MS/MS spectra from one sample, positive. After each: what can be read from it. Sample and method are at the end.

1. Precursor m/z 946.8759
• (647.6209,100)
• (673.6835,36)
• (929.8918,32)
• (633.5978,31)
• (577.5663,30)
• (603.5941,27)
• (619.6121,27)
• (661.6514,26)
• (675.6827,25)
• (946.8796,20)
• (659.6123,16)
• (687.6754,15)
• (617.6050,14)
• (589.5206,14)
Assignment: Best ion formula, uncertain: C60H116NO6+. It comes off at 30.0 min.

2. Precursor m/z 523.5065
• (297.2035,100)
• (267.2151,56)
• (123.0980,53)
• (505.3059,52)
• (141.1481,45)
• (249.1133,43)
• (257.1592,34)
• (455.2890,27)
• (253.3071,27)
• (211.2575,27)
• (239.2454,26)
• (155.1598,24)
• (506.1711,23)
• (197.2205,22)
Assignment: Best ion formula, uncertain: C34H67O3+. A better scan would help confirm this. Some main peaks are unassigned, so the spectrum may be mixed. It comes off at 29.8 min.

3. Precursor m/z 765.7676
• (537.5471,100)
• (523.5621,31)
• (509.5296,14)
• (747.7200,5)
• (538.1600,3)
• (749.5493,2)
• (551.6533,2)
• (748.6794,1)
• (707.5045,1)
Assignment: Best ion formula, uncertain: C50H101O4+. A better scan would help confirm this. Some main peaks are unassigned, so the spectrum may be mixed. It comes off at 30.2 min.

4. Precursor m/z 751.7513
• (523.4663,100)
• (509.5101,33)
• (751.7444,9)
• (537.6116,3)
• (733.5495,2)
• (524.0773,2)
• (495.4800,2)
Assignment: Best ion formula, uncertain: C49H99O4+. A better scan would help confirm this. Some main peaks are unassigned, so the spectrum may be mixed. It comes off at 29.7 min.

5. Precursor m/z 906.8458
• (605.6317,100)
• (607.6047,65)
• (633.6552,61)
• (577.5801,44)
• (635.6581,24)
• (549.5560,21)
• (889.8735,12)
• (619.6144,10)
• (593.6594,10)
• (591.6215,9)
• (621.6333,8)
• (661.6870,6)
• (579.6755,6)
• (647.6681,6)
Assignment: Best ion formula, uncertain: C57H112NO6+. A better scan would help confirm this. It comes off at 29.7 min.

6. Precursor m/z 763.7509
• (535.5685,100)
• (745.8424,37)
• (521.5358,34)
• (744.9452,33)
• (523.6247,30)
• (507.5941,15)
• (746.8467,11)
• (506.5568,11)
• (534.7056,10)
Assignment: Best ion formula, uncertain: C50H99O4+. A better scan would help confirm this. It comes off at 29.3 min.

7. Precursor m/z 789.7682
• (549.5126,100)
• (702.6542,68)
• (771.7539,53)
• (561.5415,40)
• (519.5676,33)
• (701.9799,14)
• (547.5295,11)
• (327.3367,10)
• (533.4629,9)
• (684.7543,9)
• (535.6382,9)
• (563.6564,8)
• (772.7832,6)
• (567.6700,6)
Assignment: Best ion formula, uncertain: C52H101O4+. Another ion of the same compound would help confirm this. It comes off at 29.4 min.

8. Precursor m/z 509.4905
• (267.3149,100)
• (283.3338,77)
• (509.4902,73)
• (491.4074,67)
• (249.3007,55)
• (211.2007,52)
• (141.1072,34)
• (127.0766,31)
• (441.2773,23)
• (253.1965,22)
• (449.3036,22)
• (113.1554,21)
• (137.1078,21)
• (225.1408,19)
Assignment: Best ion formula, uncertain: C33H65O3+. A better scan would help confirm this. Some main peaks are unassigned, so the spectrum may be mixed. It comes off at 29.5 min.

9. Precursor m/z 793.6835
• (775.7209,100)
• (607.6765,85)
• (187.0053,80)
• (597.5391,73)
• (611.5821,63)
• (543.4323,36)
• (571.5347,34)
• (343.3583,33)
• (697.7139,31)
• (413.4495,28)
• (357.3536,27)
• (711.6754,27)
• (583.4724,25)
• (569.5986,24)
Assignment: Composition C56H89O2+; not identified further. A better scan would help confirm this. It comes off at 29.5 min.

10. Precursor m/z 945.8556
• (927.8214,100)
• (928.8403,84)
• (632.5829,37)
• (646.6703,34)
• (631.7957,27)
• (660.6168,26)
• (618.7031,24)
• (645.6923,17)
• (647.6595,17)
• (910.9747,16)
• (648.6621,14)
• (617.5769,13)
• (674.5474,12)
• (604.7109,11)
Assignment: Best ion formula, uncertain: C59H113N2O6+. Another ion of the same compound would help confirm this. It comes off at 29.0 min.

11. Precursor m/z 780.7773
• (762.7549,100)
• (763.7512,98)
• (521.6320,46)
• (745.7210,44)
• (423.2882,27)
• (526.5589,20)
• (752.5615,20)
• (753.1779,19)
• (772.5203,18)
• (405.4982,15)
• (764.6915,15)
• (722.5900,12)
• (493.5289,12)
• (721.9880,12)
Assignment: Mass differences fit NH3 to 763.7512. Best ion formula, uncertain: C50H102NO4+. A better scan would help confirm this. It comes off at 29.5 min.

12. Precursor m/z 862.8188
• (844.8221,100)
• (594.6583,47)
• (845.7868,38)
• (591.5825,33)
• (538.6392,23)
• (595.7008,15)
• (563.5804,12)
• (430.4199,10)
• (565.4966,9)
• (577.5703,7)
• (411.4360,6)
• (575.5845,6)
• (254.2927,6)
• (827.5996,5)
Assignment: Best ion formula, uncertain: C55H108NO5+. A better scan would help confirm this. It comes off at 29.6 min.

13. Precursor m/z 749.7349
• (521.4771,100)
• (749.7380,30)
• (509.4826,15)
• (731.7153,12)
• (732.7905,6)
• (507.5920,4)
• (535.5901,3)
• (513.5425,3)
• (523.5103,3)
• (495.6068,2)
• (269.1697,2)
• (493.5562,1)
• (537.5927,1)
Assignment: Best ion formula, uncertain: C49H97O4+. A better scan would help confirm this. Some main peaks are unassigned, so the spectrum may be mixed. It comes off at 29.1 min.

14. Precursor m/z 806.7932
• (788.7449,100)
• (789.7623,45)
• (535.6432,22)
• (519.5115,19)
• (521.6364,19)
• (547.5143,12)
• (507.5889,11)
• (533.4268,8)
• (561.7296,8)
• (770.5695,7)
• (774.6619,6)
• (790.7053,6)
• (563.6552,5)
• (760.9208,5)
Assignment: Best ion formula, uncertain: C52H104NO4+. A better scan would help confirm this. It comes off at 29.6 min.

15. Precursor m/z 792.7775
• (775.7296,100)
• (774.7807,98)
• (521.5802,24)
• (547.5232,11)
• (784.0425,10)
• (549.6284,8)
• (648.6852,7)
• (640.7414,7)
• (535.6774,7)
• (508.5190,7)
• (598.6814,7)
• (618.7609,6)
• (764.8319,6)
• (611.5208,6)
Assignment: Best ion formula, uncertain: C51H102NO4+. A better scan would help confirm this. It comes off at 29.0 min.

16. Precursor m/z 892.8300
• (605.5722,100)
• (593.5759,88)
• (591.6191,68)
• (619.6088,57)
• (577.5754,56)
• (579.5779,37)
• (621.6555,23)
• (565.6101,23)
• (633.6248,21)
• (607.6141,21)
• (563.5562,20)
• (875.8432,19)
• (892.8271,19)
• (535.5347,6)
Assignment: Best ion formula, uncertain: C56H110NO6+. It comes off at 29.2 min.

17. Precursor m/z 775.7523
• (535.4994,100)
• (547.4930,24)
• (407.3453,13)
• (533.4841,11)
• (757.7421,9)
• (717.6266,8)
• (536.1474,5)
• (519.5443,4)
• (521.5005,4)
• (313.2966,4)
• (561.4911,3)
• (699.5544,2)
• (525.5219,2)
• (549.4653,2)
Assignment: Best ion formula, uncertain: C51H99O4+. Another ion of the same compound would help confirm this. Some main peaks are unassigned, so the spectrum may be mixed. It comes off at 29.2 min.

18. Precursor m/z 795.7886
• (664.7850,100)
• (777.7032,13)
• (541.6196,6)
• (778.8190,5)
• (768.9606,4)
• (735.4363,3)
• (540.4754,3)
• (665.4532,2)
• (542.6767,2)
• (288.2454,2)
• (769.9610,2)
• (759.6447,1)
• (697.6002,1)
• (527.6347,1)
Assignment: Best ion formula, uncertain: C50H103N2O4+. Another ion of the same compound would help confirm this. It comes off at 29.2 min.

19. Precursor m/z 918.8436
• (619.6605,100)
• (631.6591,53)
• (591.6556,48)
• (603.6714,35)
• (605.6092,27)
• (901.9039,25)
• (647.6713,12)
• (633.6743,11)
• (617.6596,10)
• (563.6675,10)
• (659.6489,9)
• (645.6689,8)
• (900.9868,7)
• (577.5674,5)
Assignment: Best ion formula, uncertain: C58H112NO6+. It comes off at 29.1 min.

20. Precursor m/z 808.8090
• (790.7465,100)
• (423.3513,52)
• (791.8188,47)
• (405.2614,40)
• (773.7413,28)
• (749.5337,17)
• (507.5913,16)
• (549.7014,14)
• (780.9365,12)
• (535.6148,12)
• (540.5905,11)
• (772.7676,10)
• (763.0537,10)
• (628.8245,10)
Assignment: Best ion formula, uncertain: C52H106NO4+. A better scan would help confirm this. It comes off at 30.0 min.

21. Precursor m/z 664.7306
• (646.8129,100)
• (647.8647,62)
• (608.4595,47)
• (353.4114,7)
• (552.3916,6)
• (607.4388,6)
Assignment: Likely inorganic or metal-containing ion. A better scan would help confirm this. It comes off at 29.1 min.

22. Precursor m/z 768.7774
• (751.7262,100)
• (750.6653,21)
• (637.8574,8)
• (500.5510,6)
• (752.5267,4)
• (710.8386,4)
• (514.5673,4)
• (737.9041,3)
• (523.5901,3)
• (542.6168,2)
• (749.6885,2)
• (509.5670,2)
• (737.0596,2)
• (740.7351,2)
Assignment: Best ion formula, uncertain: C49H102NO4+. Another ion of the same compound would help confirm this. It comes off at 29.6 min.

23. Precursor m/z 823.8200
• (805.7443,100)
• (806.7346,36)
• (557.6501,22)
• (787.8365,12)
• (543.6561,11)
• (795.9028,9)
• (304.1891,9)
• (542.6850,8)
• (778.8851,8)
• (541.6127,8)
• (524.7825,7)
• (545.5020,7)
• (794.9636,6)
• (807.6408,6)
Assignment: Best ion formula, uncertain: C52H107N2O4+. A better scan would help confirm this. It comes off at 30.0 min.

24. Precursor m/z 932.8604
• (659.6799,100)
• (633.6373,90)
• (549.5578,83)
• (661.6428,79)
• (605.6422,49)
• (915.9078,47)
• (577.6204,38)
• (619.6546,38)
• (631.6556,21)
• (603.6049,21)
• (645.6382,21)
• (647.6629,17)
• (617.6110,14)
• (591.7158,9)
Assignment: Best ion formula, uncertain: C59H114NO6+. It comes off at 29.6 min.

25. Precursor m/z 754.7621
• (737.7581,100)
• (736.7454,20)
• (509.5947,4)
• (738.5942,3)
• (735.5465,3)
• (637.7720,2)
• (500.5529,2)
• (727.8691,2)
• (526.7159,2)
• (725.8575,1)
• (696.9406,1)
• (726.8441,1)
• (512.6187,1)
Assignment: Best ion formula, uncertain: C48H100NO4+. Another ion of the same compound would help confirm this. It comes off at 29.2 min.

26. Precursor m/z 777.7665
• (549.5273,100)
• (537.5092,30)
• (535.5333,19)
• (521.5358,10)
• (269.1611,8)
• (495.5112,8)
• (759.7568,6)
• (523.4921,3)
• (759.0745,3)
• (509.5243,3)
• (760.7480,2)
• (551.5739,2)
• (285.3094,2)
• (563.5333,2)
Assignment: Best ion formula, uncertain: C51H101O4+. A better scan would help confirm this. It comes off at 29.8 min.

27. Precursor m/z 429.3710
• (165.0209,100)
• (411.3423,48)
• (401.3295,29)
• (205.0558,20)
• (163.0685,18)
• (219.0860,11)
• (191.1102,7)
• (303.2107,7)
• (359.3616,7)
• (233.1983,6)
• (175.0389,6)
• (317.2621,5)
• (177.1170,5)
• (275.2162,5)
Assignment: Composition C29H49O2+; not identified further. A better scan would help confirm this. Some main peaks are unassigned, so the spectrum may be mixed. It comes off at 29.6 min.

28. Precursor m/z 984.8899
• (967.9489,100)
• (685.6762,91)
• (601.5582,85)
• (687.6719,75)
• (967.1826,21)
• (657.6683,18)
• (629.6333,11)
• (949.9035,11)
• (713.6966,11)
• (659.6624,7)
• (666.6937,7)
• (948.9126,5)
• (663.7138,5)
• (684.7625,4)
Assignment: Best ion formula, uncertain: C63H118NO6+. It comes off at 29.6 min.

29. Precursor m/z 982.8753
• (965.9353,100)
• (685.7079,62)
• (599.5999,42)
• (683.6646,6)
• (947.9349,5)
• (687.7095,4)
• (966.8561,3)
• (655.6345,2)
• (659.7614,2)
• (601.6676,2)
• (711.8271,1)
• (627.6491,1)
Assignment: Best ion formula, uncertain: C63H116NO6+. It comes off at 29.0 min.

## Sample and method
Source given for the study: soil microbial community
Mass spectrometer: LTQ Orbitrap Velos Pro
Preparation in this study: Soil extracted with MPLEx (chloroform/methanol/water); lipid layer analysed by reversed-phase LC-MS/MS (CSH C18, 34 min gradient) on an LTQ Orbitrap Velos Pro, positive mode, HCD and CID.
Material: arid grassland soil
Time: 90 min after wet-up
Treatment: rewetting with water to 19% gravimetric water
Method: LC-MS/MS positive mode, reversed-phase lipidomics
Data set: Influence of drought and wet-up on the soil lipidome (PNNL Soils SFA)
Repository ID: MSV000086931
